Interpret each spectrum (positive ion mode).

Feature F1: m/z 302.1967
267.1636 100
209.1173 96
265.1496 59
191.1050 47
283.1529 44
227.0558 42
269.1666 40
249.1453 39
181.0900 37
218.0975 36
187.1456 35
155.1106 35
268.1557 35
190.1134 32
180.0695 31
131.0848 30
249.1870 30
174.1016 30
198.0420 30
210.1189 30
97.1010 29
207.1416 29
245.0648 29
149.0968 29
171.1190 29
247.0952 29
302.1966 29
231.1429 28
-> Ion formula probably C15H28NO5+. Some main peaks are unassigned, so the spectrum may be mixed. Eluted at 3.2 min.

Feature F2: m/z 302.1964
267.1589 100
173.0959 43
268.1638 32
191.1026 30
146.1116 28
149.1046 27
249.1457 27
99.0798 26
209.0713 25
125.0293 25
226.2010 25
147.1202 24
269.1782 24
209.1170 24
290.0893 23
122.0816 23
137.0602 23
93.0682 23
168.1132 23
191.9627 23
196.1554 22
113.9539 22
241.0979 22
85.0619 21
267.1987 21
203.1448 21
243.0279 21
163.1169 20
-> Ion formula probably C15H28NO5+. Eluted at 3.2 min.

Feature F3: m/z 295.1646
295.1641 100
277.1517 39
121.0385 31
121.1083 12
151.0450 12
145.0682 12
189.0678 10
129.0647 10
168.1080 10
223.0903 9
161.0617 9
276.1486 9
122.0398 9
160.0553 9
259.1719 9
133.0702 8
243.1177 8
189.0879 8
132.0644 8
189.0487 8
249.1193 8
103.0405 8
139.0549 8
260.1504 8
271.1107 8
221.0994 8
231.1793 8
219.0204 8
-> Not annotated. Eluted at 3.2 min.

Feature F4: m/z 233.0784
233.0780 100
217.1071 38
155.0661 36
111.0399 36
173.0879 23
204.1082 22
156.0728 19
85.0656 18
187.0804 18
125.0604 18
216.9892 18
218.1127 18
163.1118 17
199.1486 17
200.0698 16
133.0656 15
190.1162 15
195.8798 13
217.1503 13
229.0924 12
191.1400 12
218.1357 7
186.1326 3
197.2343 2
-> Ion formula probably C11H14NaO4+. This ion alone may not settle the call. Some main peaks are unassigned, so the spectrum may be mixed. Eluted at 3.3 min.

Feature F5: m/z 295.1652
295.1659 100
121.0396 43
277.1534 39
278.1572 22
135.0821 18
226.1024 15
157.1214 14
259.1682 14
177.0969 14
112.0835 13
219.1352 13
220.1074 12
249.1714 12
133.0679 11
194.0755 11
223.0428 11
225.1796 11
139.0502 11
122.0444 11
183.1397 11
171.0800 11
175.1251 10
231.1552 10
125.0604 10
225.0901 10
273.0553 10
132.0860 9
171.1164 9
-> Ion formula probably C15H23N2O4+. Eluted at 3.3 min.

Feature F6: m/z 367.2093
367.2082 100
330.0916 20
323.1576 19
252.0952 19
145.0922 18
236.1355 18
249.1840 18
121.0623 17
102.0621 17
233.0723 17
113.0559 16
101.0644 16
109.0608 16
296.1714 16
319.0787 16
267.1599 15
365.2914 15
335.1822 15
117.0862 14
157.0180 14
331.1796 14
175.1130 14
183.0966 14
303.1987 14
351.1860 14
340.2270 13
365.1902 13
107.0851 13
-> Ion formula probably C18H32NaO6+. This ion alone may not settle the call. Some main peaks are unassigned, so the spectrum may be mixed. Eluted at 3.3 min.

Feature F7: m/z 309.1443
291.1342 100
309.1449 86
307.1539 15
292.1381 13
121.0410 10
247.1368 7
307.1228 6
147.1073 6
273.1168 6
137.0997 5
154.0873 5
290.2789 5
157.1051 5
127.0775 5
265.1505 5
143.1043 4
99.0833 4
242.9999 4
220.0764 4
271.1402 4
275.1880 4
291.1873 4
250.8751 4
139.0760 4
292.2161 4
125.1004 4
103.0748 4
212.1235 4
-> Ion formula probably C15H21N2O5+. This scan alone may not settle the call. (p = 0.72). Eluted at 3.3 min.
Fragment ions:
  309.1449: precursor
  291.1342: C15H19N2O4+ loss of H2O
  220.0764: C15H10NO+ loss of H11NO4
  139.0760: C8H11O2+

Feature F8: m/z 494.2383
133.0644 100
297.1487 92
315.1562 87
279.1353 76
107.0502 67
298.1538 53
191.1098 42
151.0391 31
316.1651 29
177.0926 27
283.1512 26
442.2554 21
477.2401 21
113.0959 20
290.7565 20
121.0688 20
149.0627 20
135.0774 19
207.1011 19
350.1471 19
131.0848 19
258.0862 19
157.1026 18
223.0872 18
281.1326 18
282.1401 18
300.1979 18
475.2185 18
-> Tentatively O=C(CCc1ccc(O)cc1)CC(CCc1ccc(O)cc1)OC1OC(CO)C(O)C(O)C1O or a related isomer (C25H32O9, [M+NH4]+). Eluted at 3.3 min.

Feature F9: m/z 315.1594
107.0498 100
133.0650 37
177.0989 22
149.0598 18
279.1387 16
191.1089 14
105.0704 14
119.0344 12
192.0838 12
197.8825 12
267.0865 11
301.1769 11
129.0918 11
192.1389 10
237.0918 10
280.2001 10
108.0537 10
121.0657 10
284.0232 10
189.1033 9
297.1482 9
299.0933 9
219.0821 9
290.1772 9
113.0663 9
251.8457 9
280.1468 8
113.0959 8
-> C19H23O4+; most likely C19H22O4 as [M+H]+. No structure assigned. (p = 0.77). Eluted at 3.3 min.
Chance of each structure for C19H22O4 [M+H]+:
  Platyphyllonol, O=C(CCc1ccc(O)cc1)CC(O)CCc1ccc(O)cc1 (19%)
  other (81%)
Fragment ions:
  297.1482: C19H21O3+ loss of H2O
  279.1387: C19H19O2+ loss of 2 H2O
  237.0918: C16H13O2+ loss of C3H10O2
  149.0598: C9H9O2+
  133.0650: C9H9O+
  129.0918: C7H13O2+
  121.0657: C8H9O+
  119.0344: C4H7O4+
  113.0959: C7H13O+
  107.0498: C7H7O+
  105.0704: C8H9+

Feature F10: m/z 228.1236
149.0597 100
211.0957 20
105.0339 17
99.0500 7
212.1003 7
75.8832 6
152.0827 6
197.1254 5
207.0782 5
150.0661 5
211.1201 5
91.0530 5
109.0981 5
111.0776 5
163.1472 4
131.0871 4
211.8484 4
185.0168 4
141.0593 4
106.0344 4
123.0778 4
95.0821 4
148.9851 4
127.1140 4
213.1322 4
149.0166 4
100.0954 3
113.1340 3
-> Likely 2-(2-Hydroxyethoxy)ethyl benzoate, O=C(OCCOCCO)c1ccccc1 (C11H14O4, [M+NH4]+). Likely class: Benzene and substituted derivatives. This scan alone may not settle the call. (p = 0.71). Eluted at 3.4 min.
Chance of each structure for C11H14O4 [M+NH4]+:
  2-(2-Hydroxyethoxy)ethyl benzoate, O=C(OCCOCCO)c1ccccc1 (71%)
  other (29%)
Fragment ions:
  211.0957: C11H15O4+ loss of NH3
  149.0597: C9H9O2+ (piece *CCOC(=O)c1ccccc1)
  105.0339: C7H5O+ benzoyl

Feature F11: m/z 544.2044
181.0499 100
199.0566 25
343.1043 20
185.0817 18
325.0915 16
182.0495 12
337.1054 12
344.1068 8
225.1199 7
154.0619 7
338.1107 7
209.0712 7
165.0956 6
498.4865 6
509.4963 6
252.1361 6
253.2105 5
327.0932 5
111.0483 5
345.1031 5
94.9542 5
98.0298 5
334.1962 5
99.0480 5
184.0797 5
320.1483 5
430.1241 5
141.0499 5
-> C24H34NO13+; most likely C24H30O13 as [M+NH4]+. No structure assigned. This scan alone may not settle the call. (p = 0.75). Eluted at 3.4 min.
Chance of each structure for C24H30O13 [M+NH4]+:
  COc1cc(C(=O)OCC2OC(Oc3cc(OC)c(OC)c(OC)c3)C(O)C(O)C2O)cc(OC)c1O (15%)
  other (85%)
Fragment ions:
  345.1031: C11H21O12+
  327.0932: C11H19O11+
  325.0915: C15H17O8+
  320.1483: C17H22NO5+
  185.0817: C9H13O4+
  181.0499: C9H9O4+

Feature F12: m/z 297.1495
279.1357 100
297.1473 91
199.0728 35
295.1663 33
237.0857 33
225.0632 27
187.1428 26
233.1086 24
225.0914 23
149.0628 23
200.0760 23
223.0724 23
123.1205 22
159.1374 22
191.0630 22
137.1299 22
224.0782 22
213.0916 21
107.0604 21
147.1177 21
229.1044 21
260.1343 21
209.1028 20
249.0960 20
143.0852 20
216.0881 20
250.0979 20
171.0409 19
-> Ion formula probably C19H21O3+. Possibly formed in the source. Some main peaks are unassigned, so the spectrum may be mixed. Eluted at 3.4 min.

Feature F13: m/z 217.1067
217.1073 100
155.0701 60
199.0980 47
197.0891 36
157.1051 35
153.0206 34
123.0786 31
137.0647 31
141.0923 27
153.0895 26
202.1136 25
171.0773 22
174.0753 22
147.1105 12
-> Ion formula probably C9H14N4NaO+. This scan alone may not settle the call. Eluted at 3.4 min.

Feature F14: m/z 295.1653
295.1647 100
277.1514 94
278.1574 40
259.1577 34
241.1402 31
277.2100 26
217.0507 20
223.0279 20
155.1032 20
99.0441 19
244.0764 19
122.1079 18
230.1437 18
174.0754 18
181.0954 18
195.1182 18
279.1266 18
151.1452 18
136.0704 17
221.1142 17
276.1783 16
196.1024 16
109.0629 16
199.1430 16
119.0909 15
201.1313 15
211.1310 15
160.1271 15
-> Fragments with one fitting formula: 99.0441 C5H7O2+. Eluted at 3.5 min.

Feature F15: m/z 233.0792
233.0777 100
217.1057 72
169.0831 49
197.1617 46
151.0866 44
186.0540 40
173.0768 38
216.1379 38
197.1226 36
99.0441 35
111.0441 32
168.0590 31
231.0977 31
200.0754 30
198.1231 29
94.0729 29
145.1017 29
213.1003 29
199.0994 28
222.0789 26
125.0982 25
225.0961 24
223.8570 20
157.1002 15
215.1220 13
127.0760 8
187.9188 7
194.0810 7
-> Ion formula probably C11H14NaO4+. This ion alone may not settle the call. Some main peaks are unassigned, so the spectrum may be mixed. Eluted at 3.5 min.

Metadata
Species: Homo sapiens
Instrument: maXis
Extract: ethanol-water (1:1)
Clinical group: healthy
Method: C18 reverse phase, ESI positive, maXis
Material: skin swab
Study: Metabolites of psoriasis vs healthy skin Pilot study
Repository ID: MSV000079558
